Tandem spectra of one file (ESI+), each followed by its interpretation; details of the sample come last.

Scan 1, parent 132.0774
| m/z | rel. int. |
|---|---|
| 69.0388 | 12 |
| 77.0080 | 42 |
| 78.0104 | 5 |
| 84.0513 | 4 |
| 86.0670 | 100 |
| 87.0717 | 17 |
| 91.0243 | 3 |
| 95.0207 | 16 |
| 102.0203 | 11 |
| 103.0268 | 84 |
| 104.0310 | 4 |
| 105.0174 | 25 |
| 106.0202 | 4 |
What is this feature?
C4H10N3O2+; most likely C4H9N3O2 as [M+H]+. No structure assigned. Much of the strong signal is not assigned to this ion. RT 0.4 min.

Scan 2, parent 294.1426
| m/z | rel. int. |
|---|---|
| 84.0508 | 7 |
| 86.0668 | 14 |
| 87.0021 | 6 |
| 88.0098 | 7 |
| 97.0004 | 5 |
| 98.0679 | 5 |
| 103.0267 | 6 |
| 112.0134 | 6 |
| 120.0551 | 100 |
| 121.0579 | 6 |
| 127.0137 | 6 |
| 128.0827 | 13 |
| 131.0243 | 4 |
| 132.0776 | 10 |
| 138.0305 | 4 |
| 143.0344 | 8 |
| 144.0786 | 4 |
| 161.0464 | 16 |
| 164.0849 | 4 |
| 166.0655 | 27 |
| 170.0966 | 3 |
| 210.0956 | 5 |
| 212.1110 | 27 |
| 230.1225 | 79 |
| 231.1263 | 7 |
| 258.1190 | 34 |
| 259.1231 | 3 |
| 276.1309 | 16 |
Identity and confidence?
Losses from the precursor: H2O to 276.1309. Low-mass fragments fit 120.0551 C6H6N3+. RT 0.5 min.

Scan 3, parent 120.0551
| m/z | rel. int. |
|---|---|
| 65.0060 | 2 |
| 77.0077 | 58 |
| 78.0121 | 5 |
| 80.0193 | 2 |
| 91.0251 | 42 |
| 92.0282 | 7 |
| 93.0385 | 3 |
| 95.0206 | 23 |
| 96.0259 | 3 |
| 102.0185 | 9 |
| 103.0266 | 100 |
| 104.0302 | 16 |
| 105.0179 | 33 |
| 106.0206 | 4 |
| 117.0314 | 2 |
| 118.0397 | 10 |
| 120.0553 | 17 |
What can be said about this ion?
Low-mass fragments fit 118.0397 C6H4N3+. RT 0.5 min.

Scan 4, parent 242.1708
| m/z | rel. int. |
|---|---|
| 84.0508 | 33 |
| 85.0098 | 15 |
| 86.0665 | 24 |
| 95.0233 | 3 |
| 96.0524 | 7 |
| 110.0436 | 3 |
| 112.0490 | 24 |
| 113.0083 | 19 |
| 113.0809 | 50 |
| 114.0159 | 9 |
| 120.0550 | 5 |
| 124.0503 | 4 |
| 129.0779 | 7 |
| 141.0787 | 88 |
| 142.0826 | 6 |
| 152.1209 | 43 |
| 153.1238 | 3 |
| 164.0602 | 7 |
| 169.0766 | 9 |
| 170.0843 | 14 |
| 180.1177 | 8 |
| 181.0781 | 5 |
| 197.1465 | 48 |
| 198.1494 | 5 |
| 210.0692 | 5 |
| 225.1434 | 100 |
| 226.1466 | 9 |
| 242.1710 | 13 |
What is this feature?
Losses from the precursor: NH3 to 225.1434. RT 0.6 min.

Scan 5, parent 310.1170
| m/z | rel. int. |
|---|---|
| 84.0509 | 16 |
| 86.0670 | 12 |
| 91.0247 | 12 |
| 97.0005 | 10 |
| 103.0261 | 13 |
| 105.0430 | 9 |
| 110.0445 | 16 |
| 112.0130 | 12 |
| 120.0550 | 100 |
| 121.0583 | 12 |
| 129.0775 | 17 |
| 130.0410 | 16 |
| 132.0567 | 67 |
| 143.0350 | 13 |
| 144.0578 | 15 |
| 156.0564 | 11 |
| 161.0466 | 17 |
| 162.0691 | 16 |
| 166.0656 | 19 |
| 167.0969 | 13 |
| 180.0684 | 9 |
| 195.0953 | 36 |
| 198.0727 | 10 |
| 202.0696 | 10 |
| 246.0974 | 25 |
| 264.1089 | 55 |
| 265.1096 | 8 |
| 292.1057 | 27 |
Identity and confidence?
Losses from the precursor: H2O to 292.1057. Low-mass fragments fit 120.0550 C6H6N3+. RT 0.6 min.

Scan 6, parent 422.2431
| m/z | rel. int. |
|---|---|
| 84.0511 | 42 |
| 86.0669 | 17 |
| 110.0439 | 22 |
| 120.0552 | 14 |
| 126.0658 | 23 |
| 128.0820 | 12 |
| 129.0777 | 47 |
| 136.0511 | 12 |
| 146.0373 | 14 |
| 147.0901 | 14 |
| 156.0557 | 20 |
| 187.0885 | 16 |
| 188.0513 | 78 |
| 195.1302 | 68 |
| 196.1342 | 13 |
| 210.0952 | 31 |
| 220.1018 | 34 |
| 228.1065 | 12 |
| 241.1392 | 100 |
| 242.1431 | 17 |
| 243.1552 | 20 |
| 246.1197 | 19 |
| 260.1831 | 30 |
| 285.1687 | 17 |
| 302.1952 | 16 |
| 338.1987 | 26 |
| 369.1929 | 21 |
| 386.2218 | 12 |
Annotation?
Losses from the precursor: 2 H2O to 386.2218. Low-mass fragments fit 126.0658 C5H8N3O+, 120.0552 C6H6N3+. RT 0.7 min.

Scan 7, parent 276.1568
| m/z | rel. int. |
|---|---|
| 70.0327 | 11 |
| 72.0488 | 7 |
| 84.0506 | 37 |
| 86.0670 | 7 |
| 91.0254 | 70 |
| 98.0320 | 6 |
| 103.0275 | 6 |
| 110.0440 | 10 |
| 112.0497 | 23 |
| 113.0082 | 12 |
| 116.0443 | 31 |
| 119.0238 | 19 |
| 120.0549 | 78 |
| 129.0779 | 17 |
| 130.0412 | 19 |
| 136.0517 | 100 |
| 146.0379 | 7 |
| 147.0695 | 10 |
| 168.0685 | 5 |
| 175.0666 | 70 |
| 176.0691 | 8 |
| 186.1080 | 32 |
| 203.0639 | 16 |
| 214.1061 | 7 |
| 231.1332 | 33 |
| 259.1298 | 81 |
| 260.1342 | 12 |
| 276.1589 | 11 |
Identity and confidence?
Losses from the precursor: NH3 to 259.1298. Low-mass fragments fit 112.0497 C4H6N3O+. RT 0.7 min.

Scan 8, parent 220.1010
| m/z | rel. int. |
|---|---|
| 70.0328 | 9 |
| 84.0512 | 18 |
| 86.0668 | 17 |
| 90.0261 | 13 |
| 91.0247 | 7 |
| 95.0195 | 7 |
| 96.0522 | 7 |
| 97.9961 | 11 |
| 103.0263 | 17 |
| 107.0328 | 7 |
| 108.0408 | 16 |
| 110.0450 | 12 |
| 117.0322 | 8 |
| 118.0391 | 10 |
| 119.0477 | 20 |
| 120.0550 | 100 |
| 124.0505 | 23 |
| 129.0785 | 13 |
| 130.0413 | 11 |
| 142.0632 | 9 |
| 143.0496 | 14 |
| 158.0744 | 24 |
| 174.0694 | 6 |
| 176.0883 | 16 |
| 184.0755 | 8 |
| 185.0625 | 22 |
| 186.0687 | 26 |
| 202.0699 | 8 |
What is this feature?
Losses from the precursor: H2O + NH3 to 185.0625. RT 0.7 min.

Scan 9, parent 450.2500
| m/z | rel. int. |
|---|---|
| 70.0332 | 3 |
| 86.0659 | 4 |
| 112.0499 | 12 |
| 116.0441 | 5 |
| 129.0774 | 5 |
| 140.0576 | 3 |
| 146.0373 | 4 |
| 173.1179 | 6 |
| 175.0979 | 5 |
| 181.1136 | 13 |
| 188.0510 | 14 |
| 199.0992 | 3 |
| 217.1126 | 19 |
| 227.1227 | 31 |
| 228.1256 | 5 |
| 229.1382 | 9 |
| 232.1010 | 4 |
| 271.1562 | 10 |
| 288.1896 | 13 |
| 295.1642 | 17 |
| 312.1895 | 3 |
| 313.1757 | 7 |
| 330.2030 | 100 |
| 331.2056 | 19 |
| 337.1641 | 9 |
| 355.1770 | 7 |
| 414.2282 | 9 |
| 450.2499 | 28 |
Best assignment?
Low-mass fragments fit 173.1179 C9H17O3+, 112.0499 C4H6N3O+. RT 0.8 min.

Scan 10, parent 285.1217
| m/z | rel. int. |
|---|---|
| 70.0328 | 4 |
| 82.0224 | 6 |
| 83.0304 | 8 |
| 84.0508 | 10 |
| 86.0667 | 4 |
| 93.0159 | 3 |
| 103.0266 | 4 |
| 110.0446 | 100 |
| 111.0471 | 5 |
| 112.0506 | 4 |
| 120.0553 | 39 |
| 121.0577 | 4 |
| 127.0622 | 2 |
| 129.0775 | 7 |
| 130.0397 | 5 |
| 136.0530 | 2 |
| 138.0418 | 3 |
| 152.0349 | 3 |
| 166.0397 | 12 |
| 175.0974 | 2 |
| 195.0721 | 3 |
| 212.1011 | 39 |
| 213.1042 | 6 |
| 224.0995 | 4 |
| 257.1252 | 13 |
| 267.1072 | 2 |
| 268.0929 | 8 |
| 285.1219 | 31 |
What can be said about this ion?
Losses from the precursor: CO to 257.1252. Low-mass fragments fit 120.0553 C6H6N3+. RT 0.8 min.

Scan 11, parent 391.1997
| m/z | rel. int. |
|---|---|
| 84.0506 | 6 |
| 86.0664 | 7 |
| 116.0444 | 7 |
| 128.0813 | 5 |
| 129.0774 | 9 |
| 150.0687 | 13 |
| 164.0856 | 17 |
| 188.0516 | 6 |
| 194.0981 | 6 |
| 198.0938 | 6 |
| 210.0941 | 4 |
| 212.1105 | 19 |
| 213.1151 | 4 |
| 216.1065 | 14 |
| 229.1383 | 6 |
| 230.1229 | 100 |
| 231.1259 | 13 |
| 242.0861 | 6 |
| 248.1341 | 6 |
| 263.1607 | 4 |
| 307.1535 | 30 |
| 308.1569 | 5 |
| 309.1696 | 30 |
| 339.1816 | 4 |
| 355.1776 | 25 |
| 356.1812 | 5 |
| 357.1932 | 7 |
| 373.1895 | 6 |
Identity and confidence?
Losses from the precursor: 2 H2O to 355.1776. Low-mass fragments fit 128.0813 C5H10N3O+. RT 0.9 min.

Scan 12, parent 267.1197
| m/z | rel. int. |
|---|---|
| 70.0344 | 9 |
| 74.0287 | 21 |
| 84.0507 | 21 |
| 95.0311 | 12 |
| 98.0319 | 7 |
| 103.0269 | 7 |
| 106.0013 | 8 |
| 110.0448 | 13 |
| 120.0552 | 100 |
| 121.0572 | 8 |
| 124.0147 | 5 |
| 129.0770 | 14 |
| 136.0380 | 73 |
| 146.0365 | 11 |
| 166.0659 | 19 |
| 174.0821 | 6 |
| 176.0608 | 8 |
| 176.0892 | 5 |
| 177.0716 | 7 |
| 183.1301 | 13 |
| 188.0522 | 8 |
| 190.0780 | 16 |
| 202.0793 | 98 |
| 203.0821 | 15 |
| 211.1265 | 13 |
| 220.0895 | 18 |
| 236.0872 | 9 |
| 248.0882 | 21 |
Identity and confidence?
Low-mass fragments fit 120.0552 C6H6N3+. RT 0.9 min.

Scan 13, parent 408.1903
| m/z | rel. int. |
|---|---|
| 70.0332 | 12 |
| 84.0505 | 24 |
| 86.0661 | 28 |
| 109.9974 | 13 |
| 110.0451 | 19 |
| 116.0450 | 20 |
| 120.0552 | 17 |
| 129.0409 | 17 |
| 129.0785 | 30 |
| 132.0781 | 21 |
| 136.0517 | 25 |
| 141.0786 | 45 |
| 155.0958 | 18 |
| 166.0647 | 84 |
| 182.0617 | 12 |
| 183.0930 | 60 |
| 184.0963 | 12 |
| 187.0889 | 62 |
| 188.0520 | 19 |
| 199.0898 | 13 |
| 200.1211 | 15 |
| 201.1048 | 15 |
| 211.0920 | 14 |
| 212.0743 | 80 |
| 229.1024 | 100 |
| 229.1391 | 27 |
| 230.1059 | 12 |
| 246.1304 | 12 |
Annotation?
Low-mass fragments fit 120.0552 C6H6N3+. RT 1.1 min.

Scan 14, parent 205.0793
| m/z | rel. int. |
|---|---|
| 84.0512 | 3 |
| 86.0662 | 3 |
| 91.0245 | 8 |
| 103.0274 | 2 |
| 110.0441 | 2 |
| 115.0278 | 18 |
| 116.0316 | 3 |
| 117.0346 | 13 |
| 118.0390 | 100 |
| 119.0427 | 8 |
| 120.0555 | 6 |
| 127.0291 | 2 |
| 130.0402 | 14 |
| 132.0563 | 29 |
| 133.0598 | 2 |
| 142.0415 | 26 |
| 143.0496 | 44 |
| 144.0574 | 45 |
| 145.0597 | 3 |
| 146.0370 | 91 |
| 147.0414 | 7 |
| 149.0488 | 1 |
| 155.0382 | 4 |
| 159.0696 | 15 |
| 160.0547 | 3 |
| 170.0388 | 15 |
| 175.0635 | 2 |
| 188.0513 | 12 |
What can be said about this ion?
Losses from the precursor: NH3 to 188.0513. RT 1.1 min.

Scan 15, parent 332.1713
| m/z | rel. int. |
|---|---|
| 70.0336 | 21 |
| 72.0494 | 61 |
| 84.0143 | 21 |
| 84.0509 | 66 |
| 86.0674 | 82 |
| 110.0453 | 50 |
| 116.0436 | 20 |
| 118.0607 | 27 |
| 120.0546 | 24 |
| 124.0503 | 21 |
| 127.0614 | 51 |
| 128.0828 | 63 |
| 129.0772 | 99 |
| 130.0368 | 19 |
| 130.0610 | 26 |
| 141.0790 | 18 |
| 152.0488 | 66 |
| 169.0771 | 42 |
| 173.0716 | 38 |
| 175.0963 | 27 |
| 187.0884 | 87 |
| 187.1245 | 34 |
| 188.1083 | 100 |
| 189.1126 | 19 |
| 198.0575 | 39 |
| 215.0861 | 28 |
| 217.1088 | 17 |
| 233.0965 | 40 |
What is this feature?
Low-mass fragments fit 124.0503 C5H6N3O+. RT 1.1 min.

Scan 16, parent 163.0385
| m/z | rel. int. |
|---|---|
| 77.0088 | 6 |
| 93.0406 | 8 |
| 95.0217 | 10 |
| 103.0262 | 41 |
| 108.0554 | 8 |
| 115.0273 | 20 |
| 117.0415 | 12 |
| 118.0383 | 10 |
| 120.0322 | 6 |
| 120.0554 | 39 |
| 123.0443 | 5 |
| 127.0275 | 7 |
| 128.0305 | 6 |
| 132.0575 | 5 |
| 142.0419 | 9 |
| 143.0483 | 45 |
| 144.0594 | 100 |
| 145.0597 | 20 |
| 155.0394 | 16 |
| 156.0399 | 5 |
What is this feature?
Low-mass fragments fit 123.0443 C7H7O2+. RT 1.2 min.

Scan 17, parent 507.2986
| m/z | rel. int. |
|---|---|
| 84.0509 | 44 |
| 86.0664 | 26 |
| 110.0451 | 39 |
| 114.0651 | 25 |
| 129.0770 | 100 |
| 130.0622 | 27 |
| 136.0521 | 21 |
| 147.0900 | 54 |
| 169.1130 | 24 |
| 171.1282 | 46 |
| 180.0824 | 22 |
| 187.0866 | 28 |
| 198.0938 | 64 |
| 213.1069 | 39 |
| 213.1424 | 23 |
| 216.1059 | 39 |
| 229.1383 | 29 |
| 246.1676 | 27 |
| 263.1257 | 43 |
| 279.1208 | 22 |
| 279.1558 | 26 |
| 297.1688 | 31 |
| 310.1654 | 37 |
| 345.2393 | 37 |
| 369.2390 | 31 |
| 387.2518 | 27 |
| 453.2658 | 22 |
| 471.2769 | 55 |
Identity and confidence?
Losses from the precursor: 2 H2O to 471.2769, 3 H2O to 453.2658. RT 1.3 min.

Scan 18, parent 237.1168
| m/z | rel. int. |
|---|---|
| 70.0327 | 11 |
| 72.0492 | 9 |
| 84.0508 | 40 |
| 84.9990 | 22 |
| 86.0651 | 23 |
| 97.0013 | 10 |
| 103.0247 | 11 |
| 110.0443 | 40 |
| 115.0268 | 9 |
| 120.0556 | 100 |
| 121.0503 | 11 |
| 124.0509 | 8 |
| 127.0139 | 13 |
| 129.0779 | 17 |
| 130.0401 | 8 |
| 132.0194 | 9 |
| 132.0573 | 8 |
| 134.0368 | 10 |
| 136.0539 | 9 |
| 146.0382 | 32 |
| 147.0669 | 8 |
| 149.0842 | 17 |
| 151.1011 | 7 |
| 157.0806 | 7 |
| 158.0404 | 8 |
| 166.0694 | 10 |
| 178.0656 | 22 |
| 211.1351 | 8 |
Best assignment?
Low-mass fragments fit 120.0556 C6H6N3+. RT 1.3 min.

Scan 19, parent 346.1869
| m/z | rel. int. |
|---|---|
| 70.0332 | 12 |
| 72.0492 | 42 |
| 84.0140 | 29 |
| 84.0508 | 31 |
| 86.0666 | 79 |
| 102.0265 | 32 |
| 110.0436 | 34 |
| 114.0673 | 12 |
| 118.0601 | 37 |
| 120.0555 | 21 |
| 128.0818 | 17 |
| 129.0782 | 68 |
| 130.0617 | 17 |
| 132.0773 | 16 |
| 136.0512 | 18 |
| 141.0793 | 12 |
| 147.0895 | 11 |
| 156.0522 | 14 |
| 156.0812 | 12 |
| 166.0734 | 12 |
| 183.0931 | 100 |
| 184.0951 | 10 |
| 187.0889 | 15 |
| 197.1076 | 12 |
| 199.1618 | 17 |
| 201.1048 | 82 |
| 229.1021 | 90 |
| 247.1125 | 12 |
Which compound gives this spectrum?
Low-mass fragments fit 128.0818 C5H10N3O+, 120.0555 C6H6N3+. RT 1.4 min.

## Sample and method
Instrument: impact HD
Sample metadata: extract: 50% methanol in water; run type: medium control; method: C18 reversed phase, positive ESI, Q-TOF (impact HD); medium: ISP2 agar
Data set: Amycolatopsis sp AA4 - small dataset
Repository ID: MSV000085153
